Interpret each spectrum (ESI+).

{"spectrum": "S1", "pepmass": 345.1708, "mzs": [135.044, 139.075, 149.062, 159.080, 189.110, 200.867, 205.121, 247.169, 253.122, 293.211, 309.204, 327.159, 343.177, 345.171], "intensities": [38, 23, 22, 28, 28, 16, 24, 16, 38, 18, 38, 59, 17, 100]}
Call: Best ion formula, uncertain: C20H25O5+. This scan alone may not settle the call. Eluted at 4.2 min.

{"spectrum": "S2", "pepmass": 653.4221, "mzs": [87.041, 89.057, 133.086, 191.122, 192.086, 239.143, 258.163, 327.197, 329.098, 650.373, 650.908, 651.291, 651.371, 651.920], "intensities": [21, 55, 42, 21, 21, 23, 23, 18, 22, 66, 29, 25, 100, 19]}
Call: Fragments with one fitting formula: 133.086 C6H13O3+. Possible markers: 133.086 (polyethylene glycol unit). Formula: undetermined. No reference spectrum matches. Eluted at 4.3 min.

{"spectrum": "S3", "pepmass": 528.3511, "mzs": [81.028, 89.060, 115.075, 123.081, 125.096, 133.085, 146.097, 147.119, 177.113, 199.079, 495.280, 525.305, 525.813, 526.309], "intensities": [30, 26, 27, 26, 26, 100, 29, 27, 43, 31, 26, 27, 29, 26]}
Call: Fragments with one fitting formula: 146.097 C10H12N+, 125.096 C8H13O+, 123.081 C8H11O+, 115.075 C6H11O2+, 89.060 C4H9O2+. Possible markers: 89.060 (polyethylene glycol unit). Formula: undetermined. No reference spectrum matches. Eluted at 4.4 min.
